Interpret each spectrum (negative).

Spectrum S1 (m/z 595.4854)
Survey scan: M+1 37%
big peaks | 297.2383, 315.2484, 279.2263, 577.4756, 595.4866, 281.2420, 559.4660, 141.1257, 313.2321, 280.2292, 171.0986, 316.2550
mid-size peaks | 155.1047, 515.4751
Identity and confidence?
Possibly a dimer of the ion at 297.2383. Precursor loses H2O to 577.4756, 2 H2O to 559.4660. Retention 632 s. Collision energy 45.

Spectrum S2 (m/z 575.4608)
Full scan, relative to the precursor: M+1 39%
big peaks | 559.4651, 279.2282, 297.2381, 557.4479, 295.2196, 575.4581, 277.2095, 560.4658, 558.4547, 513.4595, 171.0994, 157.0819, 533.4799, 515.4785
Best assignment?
Precursor loses H2O to 557.4479. Retention 632 s. Collision energy 44.

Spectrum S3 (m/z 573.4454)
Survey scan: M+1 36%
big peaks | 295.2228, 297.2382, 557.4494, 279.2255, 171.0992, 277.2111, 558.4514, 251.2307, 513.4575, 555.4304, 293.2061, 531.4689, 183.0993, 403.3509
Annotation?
Ion formula probably C36H61O5-. A better scan would help confirm this. Some main peaks are unassigned, so the spectrum may be mixed. Retention 632 s. Collision energy 43.

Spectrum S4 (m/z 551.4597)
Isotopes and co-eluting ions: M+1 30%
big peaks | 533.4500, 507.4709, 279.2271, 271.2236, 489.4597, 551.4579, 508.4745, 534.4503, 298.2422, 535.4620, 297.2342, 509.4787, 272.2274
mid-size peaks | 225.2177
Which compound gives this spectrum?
Precursor loses H2O to 533.4500, CO2 to 507.4709. Retention 632 s. Collision energy 42.

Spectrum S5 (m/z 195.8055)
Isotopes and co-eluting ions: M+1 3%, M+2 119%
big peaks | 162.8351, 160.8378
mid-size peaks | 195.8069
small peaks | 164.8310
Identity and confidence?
Likely inorganic or metal-containing ion. Retention 633 s. Collision energy 13.2.

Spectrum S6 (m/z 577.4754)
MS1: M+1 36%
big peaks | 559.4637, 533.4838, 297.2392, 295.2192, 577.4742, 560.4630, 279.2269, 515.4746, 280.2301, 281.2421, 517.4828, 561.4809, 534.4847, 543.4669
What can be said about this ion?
Precursor loses H2O to 559.4637, CO2 to 533.4838. Retention 638 s. Collision energy 44.

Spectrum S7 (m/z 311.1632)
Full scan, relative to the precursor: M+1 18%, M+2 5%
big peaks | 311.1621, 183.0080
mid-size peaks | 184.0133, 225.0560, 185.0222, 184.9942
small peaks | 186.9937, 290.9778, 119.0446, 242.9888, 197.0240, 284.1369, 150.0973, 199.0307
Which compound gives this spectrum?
Ion formula probably C20H23O3-. A better scan would help confirm this. Retention 638 s. Collision energy 22.

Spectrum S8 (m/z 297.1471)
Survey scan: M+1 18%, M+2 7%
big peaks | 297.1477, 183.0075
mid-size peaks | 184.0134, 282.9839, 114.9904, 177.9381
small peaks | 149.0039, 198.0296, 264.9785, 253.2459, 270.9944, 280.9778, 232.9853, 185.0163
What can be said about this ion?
Ion formula probably C19H21O3-. Retention 640 s. Collision energy 21.

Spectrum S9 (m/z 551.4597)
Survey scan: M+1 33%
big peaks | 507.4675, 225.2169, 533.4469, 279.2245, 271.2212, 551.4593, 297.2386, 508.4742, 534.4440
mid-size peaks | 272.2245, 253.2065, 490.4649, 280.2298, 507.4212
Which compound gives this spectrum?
Precursor loses H2O to 533.4469, CO2 to 507.4675. Retention 642 s. Collision energy 42.

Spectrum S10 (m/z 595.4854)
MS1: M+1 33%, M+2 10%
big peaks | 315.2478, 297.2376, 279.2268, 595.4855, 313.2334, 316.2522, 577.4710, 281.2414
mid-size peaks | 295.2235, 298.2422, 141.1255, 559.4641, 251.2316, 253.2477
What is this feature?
Possibly a dimer of the ion at 297.2376. Precursor loses 2 H2O to 559.4641. Retention 642 s. Collision energy 45.

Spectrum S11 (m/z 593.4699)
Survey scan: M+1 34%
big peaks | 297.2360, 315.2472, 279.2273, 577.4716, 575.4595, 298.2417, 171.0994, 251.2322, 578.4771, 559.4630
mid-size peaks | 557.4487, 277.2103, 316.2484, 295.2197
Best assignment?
Precursor loses H2O to 575.4595, 2 H2O to 557.4487. Retention 642 s. Collision energy 45.

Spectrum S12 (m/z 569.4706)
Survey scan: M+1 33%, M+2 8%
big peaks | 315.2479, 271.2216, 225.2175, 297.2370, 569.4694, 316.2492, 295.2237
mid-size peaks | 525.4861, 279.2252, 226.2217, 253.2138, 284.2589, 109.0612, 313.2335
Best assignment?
Ion formula probably C34H65O6-. A better scan would help confirm this. Some main peaks are unassigned, so the spectrum may be mixed. Retention 642 s. Collision energy 43.

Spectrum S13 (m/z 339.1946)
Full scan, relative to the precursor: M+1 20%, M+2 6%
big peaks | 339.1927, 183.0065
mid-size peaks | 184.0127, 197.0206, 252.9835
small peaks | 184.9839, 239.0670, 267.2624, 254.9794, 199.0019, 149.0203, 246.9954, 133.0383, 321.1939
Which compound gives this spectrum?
Ion formula probably C22H27O3-. Retention 643 s. Collision energy 25.

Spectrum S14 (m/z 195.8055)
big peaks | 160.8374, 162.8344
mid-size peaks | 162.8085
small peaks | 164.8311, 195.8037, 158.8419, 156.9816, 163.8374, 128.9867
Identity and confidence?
Likely inorganic or metal-containing ion. Retention 643 s. Collision energy 13.2.

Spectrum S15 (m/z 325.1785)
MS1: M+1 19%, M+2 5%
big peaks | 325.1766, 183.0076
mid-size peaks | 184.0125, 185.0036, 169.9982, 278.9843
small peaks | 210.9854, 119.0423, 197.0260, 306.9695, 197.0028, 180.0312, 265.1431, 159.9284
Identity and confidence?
Ion formula probably C21H25O3-. Retention 645 s. Collision energy 24.

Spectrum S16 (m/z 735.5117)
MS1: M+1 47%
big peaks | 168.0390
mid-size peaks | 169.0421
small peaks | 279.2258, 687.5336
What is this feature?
Ion formula probably C39H77ClN2O6P-. Retention 646 s. Collision energy 56.

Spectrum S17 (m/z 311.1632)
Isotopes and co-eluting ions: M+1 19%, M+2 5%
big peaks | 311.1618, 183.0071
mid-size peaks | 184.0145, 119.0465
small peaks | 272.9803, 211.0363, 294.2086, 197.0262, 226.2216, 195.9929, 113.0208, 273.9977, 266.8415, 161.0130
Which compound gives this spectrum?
Ion C20H23O3-, likely [M-H]- of C20H24O3; structure open. Retention 649 s. Collision energy 22.

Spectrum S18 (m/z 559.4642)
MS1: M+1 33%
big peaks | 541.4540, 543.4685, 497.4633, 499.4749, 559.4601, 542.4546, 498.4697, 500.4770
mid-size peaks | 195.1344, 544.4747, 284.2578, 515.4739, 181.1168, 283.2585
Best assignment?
Precursor loses H2O to 541.4540. Tentative formulas, best first: C31H63N2O6-, score 0.85. The first would be C31H64N2O6 as [M-H]-. Under C31H63N2O6-: fragments: 541.4540 C31H61N2O5-, 515.4739 C30H63N2O4-, 497.4633 C30H61N2O3-, 284.2578 C17H34NO2-, 195.1344 C7H19N2O4-, 181.1168 C6H17N2O4-. Retention 652 s. Collision energy 42.

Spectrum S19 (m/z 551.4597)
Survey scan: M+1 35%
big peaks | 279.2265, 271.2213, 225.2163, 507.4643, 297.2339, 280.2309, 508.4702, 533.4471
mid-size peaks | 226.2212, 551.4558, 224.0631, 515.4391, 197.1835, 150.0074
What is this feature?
Precursor loses H2O to 533.4471, 2 H2O to 515.4391. Retention 652 s. Collision energy 42.

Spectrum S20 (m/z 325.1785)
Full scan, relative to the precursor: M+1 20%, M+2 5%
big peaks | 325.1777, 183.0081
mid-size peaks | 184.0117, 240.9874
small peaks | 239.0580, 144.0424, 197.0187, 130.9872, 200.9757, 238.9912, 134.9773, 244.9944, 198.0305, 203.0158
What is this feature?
Ion formula probably C21H25O3-. Retention 658 s. Collision energy 24.

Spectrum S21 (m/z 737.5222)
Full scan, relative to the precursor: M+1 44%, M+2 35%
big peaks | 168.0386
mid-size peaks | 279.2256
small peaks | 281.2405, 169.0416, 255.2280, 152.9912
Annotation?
Ion formula probably C39H77ClN2O6P-. What was isolated is the M+2 isotope of that ion. Retention 660 s. Collision energy 57.

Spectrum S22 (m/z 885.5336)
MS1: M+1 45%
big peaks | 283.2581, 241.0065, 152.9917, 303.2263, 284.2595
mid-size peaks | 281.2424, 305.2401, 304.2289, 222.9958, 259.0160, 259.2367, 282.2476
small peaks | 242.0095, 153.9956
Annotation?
Ion formula C47H80O13P-; adduct and structure open. What was isolated is the M+2 isotope of that ion. Retention 671 s. Collision energy 68.

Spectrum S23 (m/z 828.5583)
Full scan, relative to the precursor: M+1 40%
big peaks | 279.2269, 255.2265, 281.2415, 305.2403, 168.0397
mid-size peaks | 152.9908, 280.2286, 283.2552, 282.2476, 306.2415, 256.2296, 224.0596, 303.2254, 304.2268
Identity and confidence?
Ion formula probably C45H81NO10P-. What was isolated is the M+2 isotope of that ion. Retention 671 s. Collision energy 64.

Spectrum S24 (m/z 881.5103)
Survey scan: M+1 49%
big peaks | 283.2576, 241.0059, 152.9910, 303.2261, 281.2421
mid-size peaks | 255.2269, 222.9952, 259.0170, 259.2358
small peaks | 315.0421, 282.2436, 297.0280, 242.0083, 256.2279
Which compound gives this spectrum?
Ion formula probably C47H78O13P-. This spectrum alone may not be enough to confirm it. Retention 676 s. Collision energy 68.

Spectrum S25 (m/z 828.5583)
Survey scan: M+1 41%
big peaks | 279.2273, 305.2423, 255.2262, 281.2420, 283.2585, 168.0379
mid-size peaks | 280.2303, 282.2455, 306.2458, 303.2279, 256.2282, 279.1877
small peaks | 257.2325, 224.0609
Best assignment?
Ion formula probably C45H81NO10P-. What was isolated is the M+2 isotope of that ion. Retention 682 s. Collision energy 64.

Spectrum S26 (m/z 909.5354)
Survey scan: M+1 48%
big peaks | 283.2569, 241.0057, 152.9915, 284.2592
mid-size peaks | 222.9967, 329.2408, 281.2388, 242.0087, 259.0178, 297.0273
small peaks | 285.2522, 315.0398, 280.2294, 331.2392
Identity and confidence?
Ion formula probably C47H83NaO13P-. Another ion of the same compound would help confirm this. Retention 690 s. Collision energy 70.3.

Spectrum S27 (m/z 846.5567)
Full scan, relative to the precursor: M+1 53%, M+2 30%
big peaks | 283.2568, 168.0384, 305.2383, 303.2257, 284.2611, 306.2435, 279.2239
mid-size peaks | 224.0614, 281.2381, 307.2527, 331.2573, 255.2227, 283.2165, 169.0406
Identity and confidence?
Ion formula probably C48H81NO9P-. Retention 702 s. Collision energy 65.

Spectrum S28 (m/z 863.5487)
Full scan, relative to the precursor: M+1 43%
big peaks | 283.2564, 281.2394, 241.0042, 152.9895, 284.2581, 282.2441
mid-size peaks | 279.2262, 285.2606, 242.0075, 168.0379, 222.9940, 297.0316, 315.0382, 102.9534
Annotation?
Ion formula probably C45H82O13P-. What was isolated is the M+2 isotope of that ion. Retention 715 s. Collision energy 67.

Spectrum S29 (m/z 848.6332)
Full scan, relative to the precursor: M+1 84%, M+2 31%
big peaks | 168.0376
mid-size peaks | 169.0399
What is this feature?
Ion formula probably C46H91NO10P-. Some main peaks are unassigned, so the spectrum may be mixed. Retention 745 s. Collision energy 65.

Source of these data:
Species: Homo sapiens
Mass spectrometer: Agilent 6550 QTOF
Material: follicular fluid
Method: RPLC negative mode
Sample metadata: fertility status: Control; sample source: Follicular fluid
Project: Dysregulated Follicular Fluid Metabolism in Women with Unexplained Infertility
